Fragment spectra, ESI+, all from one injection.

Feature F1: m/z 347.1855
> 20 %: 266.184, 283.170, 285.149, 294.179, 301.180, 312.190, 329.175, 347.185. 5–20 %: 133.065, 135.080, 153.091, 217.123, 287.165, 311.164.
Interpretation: Ion formula C20H27O5+; adduct and structure open. Retention 490 s.
Annotated peaks: 133.065 = C9H9O+; 135.080 = C9H11O+; 153.091 = C9H13O2+; 217.123 = C14H17O2+; 283.170 = C19H23O2+ (loss of CH2O2 + H2O); 285.149 = C18H21O3+ (loss of C2H6O2); 287.165 = C18H23O3+ (loss of C2H4O2); 301.180 = C19H25O3+ (loss of CH2O2); 311.164 = C20H23O3+ (loss of 2 H2O); 329.175 = C20H25O4+ (loss of H2O); 347.185 = C20H27O5+ (precursor)

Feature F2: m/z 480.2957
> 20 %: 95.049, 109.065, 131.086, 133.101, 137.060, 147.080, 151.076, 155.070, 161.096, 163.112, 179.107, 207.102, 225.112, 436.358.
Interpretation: Best ion formula, uncertain: C26H42NO7+. Retention 540 s.
Annotated peaks: 95.049 = C6H7O+; 109.065 = C7H9O+; 131.086 = C10H11+; 133.101 = C10H13+; 137.060 = C8H9O2+; 147.080 = C10H11O+; 151.076 = C9H11O2+; 155.070 = C8H11O3+; 161.096 = C11H13O+; 163.112 = C11H15O+; 179.107 = C11H15O2+; 207.102 = C12H15O3+; 225.112 = C12H17O4+

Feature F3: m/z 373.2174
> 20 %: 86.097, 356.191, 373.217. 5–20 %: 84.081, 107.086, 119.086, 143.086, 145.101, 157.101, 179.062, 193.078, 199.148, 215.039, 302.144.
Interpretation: Neutral losses: NH3 to 356.191. By mass alone: 157.101 C12H13+, 145.101 C11H13+, 143.086 C11H11+, 119.086 C9H11+, 107.086 C8H11+, 86.097 C5H12N+, 84.081 C5H10N+. Possible markers: 86.097 (leucine or isoleucine immonium), 84.081 (lysine or pipecolate immonium). Formula: undetermined. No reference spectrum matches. Retention 430 s.

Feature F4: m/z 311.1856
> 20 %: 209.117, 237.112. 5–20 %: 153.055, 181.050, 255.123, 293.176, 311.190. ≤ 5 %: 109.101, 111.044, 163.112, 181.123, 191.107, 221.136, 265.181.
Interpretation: C17H27O5+; most likely C17H26O5 as [M+H]+. No structure assigned. Retention 561 s.
Annotated peaks: 111.044 = C6H7O2+; 153.055 = C8H9O3+; 181.050 = C9H9O4+; 191.107 = C12H15O2+; 209.117 = C12H17O3+; 237.112 = C13H17O4+ (loss of C4H10O); 255.123 = C13H19O5+ (loss of C4H8)

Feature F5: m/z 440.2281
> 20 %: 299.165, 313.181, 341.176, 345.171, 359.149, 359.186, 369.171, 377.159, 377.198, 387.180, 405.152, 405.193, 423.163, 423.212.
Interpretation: C22H34NO8+; most likely C22H30O8 as [M+NH4]+. No structure assigned. Retention 395 s.
Annotated peaks: 299.165 = C19H23O3+; 313.181 = C20H25O3+; 341.176 = C21H25O4+ (loss of CH9NO4); 345.171 = C20H25O5+ (loss of C2H9NO3); 359.149 = C20H23O6+ (loss of C2H11NO2); 359.186 = C21H27O5+ (loss of CH7NO3); 369.171 = C22H25O5+ (loss of H9NO3); 377.159 = C20H25O7+ (loss of C2H9NO); 387.180 = C22H27O6+ (loss of 2 H2O + NH3)

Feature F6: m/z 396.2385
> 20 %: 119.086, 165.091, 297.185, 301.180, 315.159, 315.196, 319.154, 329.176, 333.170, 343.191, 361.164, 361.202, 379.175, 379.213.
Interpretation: C21H34NO6+; most likely C21H30O6 as [M+NH4]+. No structure assigned. Retention 463 s.
Annotated peaks: 119.086 = C9H11+; 165.091 = C10H13O2+; 297.185 = C20H25O2+ (loss of CH9NO4); 301.180 = C19H25O3+ (loss of C2H9NO3); 315.159 = C19H23O4+ (loss of C2H11NO2); 315.196 = C20H27O3+ (loss of CH7NO3); 319.154 = C18H23O5+ (loss of C3H11NO); 329.176 = C20H25O4+ (loss of CH9NO2); 333.170 = C19H25O5+ (loss of C2H9NO); 343.191 = C21H27O4+ (loss of 2 H2O + NH3); 361.202 = C21H29O5+ (loss of H2O + NH3)

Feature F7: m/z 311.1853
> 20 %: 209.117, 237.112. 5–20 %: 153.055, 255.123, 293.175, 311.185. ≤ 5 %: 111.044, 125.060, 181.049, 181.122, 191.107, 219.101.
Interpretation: Best ion formula, uncertain: C17H27O5+. Retention 547 s.
Annotated peaks: 111.044 = C6H7O2+; 153.055 = C8H9O3+; 181.049 = C9H9O4+; 191.107 = C12H15O2+; 209.117 = C12H17O3+; 237.112 = C13H17O4+ (loss of C4H10O); 255.123 = C13H19O5+ (loss of C4H8); 293.175 = C17H25O4+ (loss of H2O); 311.185 = C17H27O5+ (precursor)

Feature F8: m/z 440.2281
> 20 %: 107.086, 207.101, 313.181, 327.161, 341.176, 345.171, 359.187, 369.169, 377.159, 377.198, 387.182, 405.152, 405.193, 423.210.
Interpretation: C22H34NO8+; most likely C22H30O8 as [M+NH4]+. No structure assigned. Retention 401 s.
Annotated peaks: 107.086 = C8H11+; 207.101 = C12H15O3+; 313.181 = C20H25O3+; 341.176 = C21H25O4+ (loss of CH9NO4); 345.171 = C20H25O5+ (loss of C2H9NO3); 377.159 = C20H25O7+ (loss of C2H9NO); 387.182 = C22H27O6+ (loss of 2 H2O + NH3)

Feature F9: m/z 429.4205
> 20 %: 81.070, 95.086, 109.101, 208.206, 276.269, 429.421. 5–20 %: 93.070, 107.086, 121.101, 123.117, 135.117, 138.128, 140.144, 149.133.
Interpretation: [M+H]+ of C29H52N2; a weak lead is CC(C)=CCNCCCCN(CC=C(C)C)CC1C(C)=CCC2C(C)(C)CCCC12C or something close to it. Retention 515 s.
Annotated peaks: 81.070 = C6H9+; 93.070 = C7H9+; 95.086 = C7H11+; 107.086 = C8H11+; 109.101 = C8H13+; 121.101 = C9H13+; 123.117 = C9H15+; 135.117 = C10H15+; 138.128 = C9H16N+; 140.144 = C9H18N+; 149.133 = C11H17+; 208.206 = C14H26N+; 276.269 = C19H34N+; 429.421 = C29H53N2+ (precursor)
Ranked candidates for C29H52N2 [M+H]+: CC(C)=CCNCCCCN(CC=C(C)C)CC1C(C)=CCC2C(C)(C)CCCC12C: 0.19; CC(C)=CCCC(C)=CCCC(C)=CCNCCCCNCC=C(C)CCC=C(C)C (in silico): 0.10; not listed: 0.71

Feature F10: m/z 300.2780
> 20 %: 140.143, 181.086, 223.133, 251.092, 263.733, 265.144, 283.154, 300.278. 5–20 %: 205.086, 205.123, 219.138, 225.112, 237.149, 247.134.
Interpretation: Formula: undetermined. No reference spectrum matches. Retention 401 s.

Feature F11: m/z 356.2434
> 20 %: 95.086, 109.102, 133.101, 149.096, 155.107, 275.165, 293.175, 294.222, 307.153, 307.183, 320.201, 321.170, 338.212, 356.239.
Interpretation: Best ion formula, uncertain: C19H34NO5+. Retention 536 s.
Annotated peaks: 95.086 = C7H11+; 109.102 = C8H13+; 133.101 = C10H13+; 149.096 = C10H13O+; 155.107 = C9H15O2+; 275.165 = C17H23O3+ (loss of C2H11NO2); 293.175 = C17H25O4+ (loss of C2H9NO)

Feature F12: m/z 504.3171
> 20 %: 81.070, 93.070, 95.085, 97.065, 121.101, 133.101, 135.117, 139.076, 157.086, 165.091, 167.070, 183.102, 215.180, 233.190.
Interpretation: Best ion formula, uncertain: C25H46NO9+. Retention 563 s.
Annotated peaks: 81.070 = C6H9+; 93.070 = C7H9+; 95.085 = C7H11+; 97.065 = C6H9O+; 121.101 = C9H13+; 133.101 = C10H13+; 135.117 = C10H15+; 139.076 = C8H11O2+; 157.086 = C8H13O3+; 165.091 = C10H13O2+; 167.070 = C9H11O3+; 183.102 = C10H15O3+; 215.180 = C16H23+; 233.190 = C16H25O+

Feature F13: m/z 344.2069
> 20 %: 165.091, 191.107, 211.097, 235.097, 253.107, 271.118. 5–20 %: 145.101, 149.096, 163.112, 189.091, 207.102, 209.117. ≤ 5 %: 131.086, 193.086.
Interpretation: C17H30NO6+; most likely C17H26O6 as [M+NH4]+. No structure assigned. Some main peaks are unassigned, so the spectrum may be mixed. Retention 542 s.

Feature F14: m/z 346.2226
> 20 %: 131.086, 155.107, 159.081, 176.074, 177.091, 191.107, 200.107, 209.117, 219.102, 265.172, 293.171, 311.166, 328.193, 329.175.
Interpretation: Ion formula C17H32NO6+; adduct and structure open. Another ion of the same compound would help confirm this. Retention 480 s.
Annotated peaks: 131.086 = C10H11+; 155.107 = C9H15O2+; 159.081 = C11H11O+; 177.091 = C11H13O2+

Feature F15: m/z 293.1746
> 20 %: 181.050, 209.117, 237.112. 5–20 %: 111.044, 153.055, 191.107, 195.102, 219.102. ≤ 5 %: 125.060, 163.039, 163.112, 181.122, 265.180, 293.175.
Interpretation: C17H25O4+; most likely C17H24O4 as [M+H]+. No structure assigned. Retention 549 s.
Annotated peaks: 111.044 = C6H7O2+; 153.055 = C8H9O3+; 163.039 = C9H7O3+; 181.050 = C9H9O4+; 181.122 = C11H17O2+; 191.107 = C12H15O2+; 195.102 = C11H15O3+ (loss of C6H10O); 209.117 = C12H17O3+ (loss of C5H8O); 219.102 = C13H15O3+ (loss of C4H10O); 237.112 = C13H17O4+ (loss of C4H8); 265.180 = C16H25O3+ (loss of CO); 293.175 = C17H25O4+ (precursor)

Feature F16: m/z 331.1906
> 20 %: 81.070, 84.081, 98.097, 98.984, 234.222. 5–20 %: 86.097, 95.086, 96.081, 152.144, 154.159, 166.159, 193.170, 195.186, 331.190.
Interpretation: By mass alone: 166.159 C11H20N+, 154.159 C10H20N+, 152.144 C10H18N+, 98.097 C6H12N+, 96.081 C6H10N+, 95.086 C7H11+, 86.097 C5H12N+, 84.081 C5H10N+, 81.070 C6H9+. Possible markers: 84.081 (lysine or pipecolate immonium). Formula: undetermined. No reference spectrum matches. Retention 558 s.

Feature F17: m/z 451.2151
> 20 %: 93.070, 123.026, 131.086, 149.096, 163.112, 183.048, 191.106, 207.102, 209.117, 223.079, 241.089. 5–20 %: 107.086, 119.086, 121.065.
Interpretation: Best ion formula, uncertain: C24H35O6S+. Retention 544 s.
Annotated peaks: 93.070 = C7H9+; 107.086 = C8H11+; 119.086 = C9H11+; 121.065 = C8H9O+; 123.026 = C7H7S+; 131.086 = C10H11+; 149.096 = C10H13O+; 163.112 = C11H15O+; 183.048 = C9H11O2S+; 191.106 = C12H15O2+; 207.102 = C12H15O3+; 209.117 = C12H17O3+; 223.079 = C12H15O2S+; 241.089 = C12H17O3S+

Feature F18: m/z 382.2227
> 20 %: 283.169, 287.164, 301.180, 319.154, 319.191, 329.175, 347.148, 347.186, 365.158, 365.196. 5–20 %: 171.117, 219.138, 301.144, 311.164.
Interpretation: Neutral losses: NH3 to 365.196, H2O + NH3 to 347.186. Tentative formulas, best first: C20H32NO6+ 0.88. Top candidate: [M+NH4]+ of C20H28O6. Under C20H32NO6+: fragments: 365.196 C20H29O6+, 347.186 C20H27O5+, 329.175 C20H25O4+, 319.191 C19H27O4+, 319.154 C18H23O5+, 311.164 C20H23O3+, 301.180 C19H25O3+, 301.144 C18H21O4+, 287.164 C18H23O3+, 283.169 C19H23O2+, 219.138 C14H19O2+, 171.117 C13H15+. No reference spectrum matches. Retention 442 s.

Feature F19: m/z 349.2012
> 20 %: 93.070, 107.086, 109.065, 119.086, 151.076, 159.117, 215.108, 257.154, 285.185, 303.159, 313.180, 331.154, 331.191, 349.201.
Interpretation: C20H29O5+; most likely C20H28O5 as [M+H]+. No structure assigned. Retention 440 s.
Annotated peaks: 93.070 = C7H9+; 107.086 = C8H11+; 109.065 = C7H9O+; 119.086 = C9H11+; 151.076 = C9H11O2+; 159.117 = C12H15+; 215.108 = C14H15O2+; 257.154 = C17H21O2+ (loss of C3H8O3); 285.185 = C19H25O2+ (loss of CH2O2 + H2O); 303.159 = C18H23O4+ (loss of C2H6O); 313.180 = C20H25O3+ (loss of 2 H2O); 331.191 = C20H27O4+ (loss of H2O); 349.201 = C20H29O5+ (precursor)

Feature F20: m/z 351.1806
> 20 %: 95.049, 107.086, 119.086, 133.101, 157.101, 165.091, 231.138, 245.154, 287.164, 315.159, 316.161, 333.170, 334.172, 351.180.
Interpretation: C19H27O6+; most likely C19H26O6 as [M+H]+. No structure assigned. Retention 403 s.
Annotated peaks: 95.049 = C6H7O+; 107.086 = C8H11+; 119.086 = C9H11+; 133.101 = C10H13+; 157.101 = C12H13+; 165.091 = C10H13O2+; 231.138 = C15H19O2+; 245.154 = C16H21O2+; 287.164 = C18H23O3+ (loss of CH2O2 + H2O); 315.159 = C19H23O4+ (loss of 2 H2O); 333.170 = C19H25O5+ (loss of H2O); 351.180 = C19H27O6+ (precursor)

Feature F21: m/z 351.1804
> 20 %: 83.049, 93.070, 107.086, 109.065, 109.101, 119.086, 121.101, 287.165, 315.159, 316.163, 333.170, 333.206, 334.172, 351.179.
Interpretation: C19H27O6+; most likely C19H26O6 as [M+H]+. No structure assigned. Retention 431 s.
Annotated peaks: 83.049 = C5H7O+; 93.070 = C7H9+; 107.086 = C8H11+; 109.065 = C7H9O+; 109.101 = C8H13+; 119.086 = C9H11+; 121.101 = C9H13+; 287.165 = C18H23O3+ (loss of CH2O2 + H2O); 315.159 = C19H23O4+ (loss of 2 H2O); 333.170 = C19H25O5+ (loss of H2O); 351.179 = C19H27O6+ (precursor)

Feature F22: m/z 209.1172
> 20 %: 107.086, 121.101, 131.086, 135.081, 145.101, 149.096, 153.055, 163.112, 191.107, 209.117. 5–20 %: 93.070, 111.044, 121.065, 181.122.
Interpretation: Ion formula C12H17O3+; adduct and structure open. Retention 552 s.
Annotated peaks: 93.070 = C7H9+; 107.086 = C8H11+; 111.044 = C6H7O2+ (loss of C6H10O); 121.065 = C8H9O+ (loss of C4H8O2); 121.101 = C9H13+ (loss of C3H4O3); 131.086 = C10H11+ (loss of C2H6O3); 135.081 = C9H11O+ (loss of C3H6O2); 145.101 = C11H13+ (loss of CH2O2 + H2O); 149.096 = C10H13O+ (loss of C2H4O2); 153.055 = C8H9O3+ (loss of C4H8); 163.112 = C11H15O+ (loss of CH2O2); 181.122 = C11H17O2+ (loss of CO); 191.107 = C12H15O2+ (loss of H2O); 209.117 = C12H17O3+ (precursor)

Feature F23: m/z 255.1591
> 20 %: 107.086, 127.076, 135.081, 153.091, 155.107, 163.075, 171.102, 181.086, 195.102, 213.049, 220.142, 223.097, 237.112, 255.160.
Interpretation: C14H23O4+; most likely C14H22O4 as [M+H]+. No structure assigned. Retention 474 s.
Annotated peaks: 107.086 = C8H11+; 127.076 = C7H11O2+; 135.081 = C9H11O+; 153.091 = C9H13O2+; 155.107 = C9H15O2+; 171.102 = C9H15O3+ (loss of C5H8O); 181.086 = C10H13O3+ (loss of C4H10O); 195.102 = C11H15O3+ (loss of C3H8O); 255.160 = C14H23O4+ (precursor)

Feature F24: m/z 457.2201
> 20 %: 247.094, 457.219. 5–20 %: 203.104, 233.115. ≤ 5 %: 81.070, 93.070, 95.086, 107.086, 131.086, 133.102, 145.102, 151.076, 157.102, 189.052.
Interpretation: C24H34NaO7+; most likely C24H34O7 as [M+Na]+. No structure assigned. Retention 532 s.
Annotated peaks: 189.052 = C9H10NaO3+; 203.104 = C11H16NaO2+; 233.115 = C12H18NaO3+; 247.094 = C12H16NaO4+; 457.219 = C24H34NaO7+ (precursor)

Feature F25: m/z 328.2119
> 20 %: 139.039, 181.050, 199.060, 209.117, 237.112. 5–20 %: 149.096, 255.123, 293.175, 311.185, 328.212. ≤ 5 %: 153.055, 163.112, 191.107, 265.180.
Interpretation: C17H30NO5+; most likely C17H26O5 as [M+NH4]+. No structure assigned. Retention 547 s.
Annotated peaks: 139.039 = C7H7O3+; 149.096 = C10H13O+; 153.055 = C8H9O3+; 199.060 = C9H11O5+; 209.117 = C12H17O3+; 255.123 = C13H19O5+ (loss of C4H11N); 293.175 = C17H25O4+ (loss of H2O + NH3); 311.185 = C17H27O5+ (loss of NH3); 328.212 = C17H30NO5+ (precursor)

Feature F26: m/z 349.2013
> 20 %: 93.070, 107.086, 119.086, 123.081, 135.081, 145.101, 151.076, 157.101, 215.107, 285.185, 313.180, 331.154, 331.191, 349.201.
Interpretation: C20H29O5+; most likely C20H28O5 as [M+H]+. No structure assigned. Retention 446 s.
Annotated peaks: 93.070 = C7H9+; 107.086 = C8H11+; 119.086 = C9H11+; 123.081 = C8H11O+; 135.081 = C9H11O+; 145.101 = C11H13+; 151.076 = C9H11O2+; 157.101 = C12H13+; 215.107 = C14H15O2+; 285.185 = C19H25O2+ (loss of CH2O2 + H2O); 313.180 = C20H25O3+ (loss of 2 H2O); 331.191 = C20H27O4+ (loss of H2O); 349.201 = C20H29O5+ (precursor)

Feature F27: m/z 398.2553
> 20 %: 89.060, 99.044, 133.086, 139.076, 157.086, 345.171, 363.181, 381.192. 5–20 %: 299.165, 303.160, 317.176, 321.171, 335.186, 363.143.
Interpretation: By mass alone: 157.086 C8H13O3+, 139.076 C8H11O2+, 133.086 C6H13O3+, 99.044 C5H7O2+, 89.060 C4H9O2+. Possible markers: 133.086 (polyethylene glycol unit), 89.060 (polyethylene glycol unit). Formula: undetermined. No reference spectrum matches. Retention 410 s.

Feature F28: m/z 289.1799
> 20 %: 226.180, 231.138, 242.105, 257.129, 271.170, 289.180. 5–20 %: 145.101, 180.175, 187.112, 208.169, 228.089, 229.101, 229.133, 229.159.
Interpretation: Best ion formula, uncertain: C18H25O3+. Some main peaks are unassigned, so the spectrum may be mixed. Retention 431 s.

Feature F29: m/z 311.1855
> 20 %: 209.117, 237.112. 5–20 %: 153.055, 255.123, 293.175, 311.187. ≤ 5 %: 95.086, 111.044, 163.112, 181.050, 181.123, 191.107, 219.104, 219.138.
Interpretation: C17H27O5+; most likely C17H26O5 as [M+H]+. No structure assigned. Retention 556 s.
Annotated peaks: 111.044 = C6H7O2+; 153.055 = C8H9O3+; 181.050 = C9H9O4+; 191.107 = C12H15O2+; 209.117 = C12H17O3+; 219.138 = C14H19O2+ (loss of C3H8O3); 237.112 = C13H17O4+ (loss of C4H10O); 255.123 = C13H19O5+ (loss of C4H8); 293.175 = C17H25O4+ (loss of H2O); 311.187 = C17H27O5+ (precursor)

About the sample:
Source given for the study: Ocean Environmental Samples
Acquired on: Q Exactive
Method: Q Exactive
Setting: ocean, CCE P2107 cruise
Project: 220420 CCEP2107JA EnvMetabOrbi
